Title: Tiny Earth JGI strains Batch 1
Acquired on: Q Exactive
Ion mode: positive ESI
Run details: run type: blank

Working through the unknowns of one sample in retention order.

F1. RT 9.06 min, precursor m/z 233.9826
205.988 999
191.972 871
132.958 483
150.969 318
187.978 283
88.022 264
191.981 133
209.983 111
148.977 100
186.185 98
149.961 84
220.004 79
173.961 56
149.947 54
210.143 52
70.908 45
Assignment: Likely inorganic or metal-containing ion.

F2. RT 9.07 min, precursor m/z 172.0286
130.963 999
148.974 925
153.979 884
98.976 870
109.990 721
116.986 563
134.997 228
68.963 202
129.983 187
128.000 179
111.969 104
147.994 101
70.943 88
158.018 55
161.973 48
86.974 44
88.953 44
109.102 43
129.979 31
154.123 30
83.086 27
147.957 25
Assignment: Likely inorganic or metal-containing ion.

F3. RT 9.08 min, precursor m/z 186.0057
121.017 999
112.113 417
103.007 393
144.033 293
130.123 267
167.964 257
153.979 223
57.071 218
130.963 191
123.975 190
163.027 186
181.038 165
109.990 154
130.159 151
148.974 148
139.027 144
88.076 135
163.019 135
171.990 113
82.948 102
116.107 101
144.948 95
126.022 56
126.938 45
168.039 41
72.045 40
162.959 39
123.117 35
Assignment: Mass differences fit CH4O to 153.979. No formula scored well. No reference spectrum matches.

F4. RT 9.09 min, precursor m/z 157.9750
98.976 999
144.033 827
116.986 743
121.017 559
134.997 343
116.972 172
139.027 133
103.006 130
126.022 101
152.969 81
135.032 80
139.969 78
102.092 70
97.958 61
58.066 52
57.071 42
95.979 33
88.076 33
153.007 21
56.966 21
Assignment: No formula scored well. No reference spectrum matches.

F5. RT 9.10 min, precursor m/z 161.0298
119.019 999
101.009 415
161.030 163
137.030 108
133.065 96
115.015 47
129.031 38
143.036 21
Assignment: Probably not a sample metabolite as such: magnesium adduct ion, MgC4H9O5+.

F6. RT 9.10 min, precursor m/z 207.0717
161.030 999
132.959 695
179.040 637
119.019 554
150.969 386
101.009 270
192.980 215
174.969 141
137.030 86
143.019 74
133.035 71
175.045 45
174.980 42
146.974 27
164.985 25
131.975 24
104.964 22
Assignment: Mass differences fit C2H4 to 179.040, C2H6O to 161.030. No formula scored well. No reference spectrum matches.

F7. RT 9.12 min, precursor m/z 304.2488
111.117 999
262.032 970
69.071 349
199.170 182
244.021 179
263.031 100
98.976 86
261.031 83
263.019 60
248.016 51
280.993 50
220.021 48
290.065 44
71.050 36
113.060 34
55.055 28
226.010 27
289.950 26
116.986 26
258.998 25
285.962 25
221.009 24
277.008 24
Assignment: [M+NH4]+ of C16H30O4; best candidate, uncertain: 2,2,4-Trimethyl-1,3-pentadienol diisobutyrate, CC(C)C(=O)OCC(C)(C)C(OC(=O)C(C)C)C(C)C. Class: Carboxylic acids and derivatives.
Structure candidates for C16H30O4 [M+NH4]+, most likely first: 58% 2,2,4-Trimethyl-1,3-pentadienol diisobutyrate, CC(C)C(=O)OCC(C)(C)C(OC(=O)C(C)C)C(C)C | 7% 2,4,4-trimethylpentane-1,3-diyl bis(2-methylpropanoate), CC(C)C(=O)OCC(C)C(OC(=O)C(C)C)C(C)(C)C | 7% CCCC(=O)OC(C(C)C)C(C)(C)COC(=O)C(C)C | 28% something else
Fragment ions: 69.071 C5H9+ | 111.117 C8H15+ loss of C8H19NO4 | 199.170 C12H23O2+ loss of C4H11NO2

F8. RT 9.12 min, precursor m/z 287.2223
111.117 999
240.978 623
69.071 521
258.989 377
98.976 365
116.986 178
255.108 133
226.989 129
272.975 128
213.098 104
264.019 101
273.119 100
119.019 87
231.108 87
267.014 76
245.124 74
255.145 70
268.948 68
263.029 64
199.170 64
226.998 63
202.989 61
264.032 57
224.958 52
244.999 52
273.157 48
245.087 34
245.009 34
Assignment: [M+H]+ of C16H30O4; best candidate, uncertain: 2,2,4-Trimethyl-1,3-pentadienol diisobutyrate, CC(C)C(=O)OCC(C)(C)C(OC(=O)C(C)C)C(C)C. Much of the strong signal is not assigned to this ion.
